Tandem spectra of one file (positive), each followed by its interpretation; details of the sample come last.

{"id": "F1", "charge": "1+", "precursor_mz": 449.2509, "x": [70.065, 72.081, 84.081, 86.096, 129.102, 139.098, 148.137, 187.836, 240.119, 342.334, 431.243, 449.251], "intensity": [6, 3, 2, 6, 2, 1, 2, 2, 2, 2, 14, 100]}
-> Fragments with one fitting formula: 139.098 C6H11N4+, 129.102 C6H13N2O+, 86.096 C5H12N+, 84.081 C5H10N+, 72.081 C4H10N+, 70.065 C4H8N+. No formula scored well. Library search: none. RT 2.8 min.

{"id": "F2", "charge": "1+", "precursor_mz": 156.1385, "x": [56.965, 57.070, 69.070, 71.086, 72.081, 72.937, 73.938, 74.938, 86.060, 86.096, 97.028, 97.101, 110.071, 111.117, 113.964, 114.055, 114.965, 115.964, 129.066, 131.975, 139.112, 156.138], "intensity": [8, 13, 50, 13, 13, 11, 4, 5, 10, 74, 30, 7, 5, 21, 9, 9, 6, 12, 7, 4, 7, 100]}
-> A weak lead: FA 9:1 amide, C9H17NO, [M+H]+. RT 2.8 min.
Fragment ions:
- 57.070: C4H9+ (C5H9NO lost)
- 69.070: C5H9+ (C4H9NO lost)
- 71.086: C5H11+ (C4H7NO lost)
- 72.081: C4H10N+ (C5H8O lost)
- 86.060: C4H8NO+ (C5H10 lost)
- 86.096: C5H12N+ (C4H6O lost)
- 97.101: C7H13+ (C2H5NO lost)
- 111.117: C8H15+ (CH3NO lost)
- 139.112: C9H15O+ (NH3 lost)
- 156.138: C9H18NO+ (precursor)

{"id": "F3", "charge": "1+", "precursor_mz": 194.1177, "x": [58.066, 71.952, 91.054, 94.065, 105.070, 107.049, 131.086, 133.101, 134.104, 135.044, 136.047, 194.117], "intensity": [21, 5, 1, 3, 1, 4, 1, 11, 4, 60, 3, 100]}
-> Tentatively (4-carboxyphenyl)methyl-trimethylazanium, C[N+](C)(C)Cc1ccc(C(=O)O)cc1 (C11H16NO2, [M]+). RT 2.8 min.
Fragment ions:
- 58.066: C3H8N+
- 94.065: C6H8N+
- 107.049: C7H7O+ (C4H9NO lost)
- 133.101: C10H13+ (CH3NO2 lost)
- 135.044: C8H7O2+ (C3H9N lost)
- 194.117: C11H16NO2+ (precursor)
Structure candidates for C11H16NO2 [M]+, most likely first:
- (4-carboxyphenyl)methyl-trimethylazanium, C[N+](C)(C)Cc1ccc(C(=O)O)cc1, p=55%
- (3-carboxyphenyl)methyl-trimethylazanium, C[N+](C)(C)Cc1cccc(C(=O)O)c1, p=6%
- not listed, p=39%

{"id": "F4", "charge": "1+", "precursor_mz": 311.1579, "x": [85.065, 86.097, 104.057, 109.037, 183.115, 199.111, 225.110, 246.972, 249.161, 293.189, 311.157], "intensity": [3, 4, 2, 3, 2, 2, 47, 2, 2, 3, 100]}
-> Fragments with one fitting formula: 86.097 C5H12N+, 85.065 C5H9O+. No formula scored well. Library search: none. RT 2.8 min.

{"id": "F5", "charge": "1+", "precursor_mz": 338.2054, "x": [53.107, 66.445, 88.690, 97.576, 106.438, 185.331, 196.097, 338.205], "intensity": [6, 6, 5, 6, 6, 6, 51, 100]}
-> Ion C15H29N3NaO4+, likely [M+Na]+ of C15H29N3O4; structure open. This scan alone may not settle the call. RT 2.8 min.
Fragment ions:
- 196.097: C10H14NO3+
- 338.205: C15H29N3NaO4+ (precursor)

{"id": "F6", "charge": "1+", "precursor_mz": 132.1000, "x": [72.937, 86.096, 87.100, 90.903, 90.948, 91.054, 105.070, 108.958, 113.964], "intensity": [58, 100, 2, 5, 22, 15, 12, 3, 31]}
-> Ion C6H14NO2+, likely [M+H]+ of C6H13NO2; structure open. Much of the strong signal is not assigned to this ion. RT 2.8 min.

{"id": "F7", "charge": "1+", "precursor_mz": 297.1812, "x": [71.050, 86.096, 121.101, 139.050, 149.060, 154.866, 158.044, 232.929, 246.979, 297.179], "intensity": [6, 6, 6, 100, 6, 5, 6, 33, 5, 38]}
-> Ion C15H25N2O4+, likely [M+H]+ of C15H24N2O4; structure open. This scan alone may not settle the call. RT 2.8 min.
Fragment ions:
- 71.050: C4H7O+
- 86.096: C5H12N+
- 121.101: C9H13+
- 139.050: C6H7N2O2+
- 149.060: C9H9O2+
- 158.044: C6H8NO4+
- 297.179: C15H25N2O4+ (precursor)
Structure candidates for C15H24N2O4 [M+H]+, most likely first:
- CCOC(=O)c1cnn(C)c1COC1CCCC(OC)C1, p=10%
- not listed, p=90%

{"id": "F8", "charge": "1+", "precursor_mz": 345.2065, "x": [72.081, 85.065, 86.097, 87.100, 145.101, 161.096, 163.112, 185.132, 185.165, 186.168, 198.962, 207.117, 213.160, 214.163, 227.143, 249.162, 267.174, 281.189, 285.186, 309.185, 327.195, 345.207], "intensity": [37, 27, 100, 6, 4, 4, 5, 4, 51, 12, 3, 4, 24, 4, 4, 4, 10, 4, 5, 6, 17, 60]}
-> Precursor loses H2O to 327.195. Fragments with one fitting formula: 86.097 C5H12N+, 85.065 C5H9O+, 72.081 C4H10N+. No formula scored well. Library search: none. RT 2.9 min.

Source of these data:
Species: Rattus
MS platform: Q Exactive
Preparation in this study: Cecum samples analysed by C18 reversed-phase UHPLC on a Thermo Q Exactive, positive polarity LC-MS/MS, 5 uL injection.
Material: cecum
Method: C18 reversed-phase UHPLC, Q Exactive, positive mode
Project: SEED - Rat Cecum
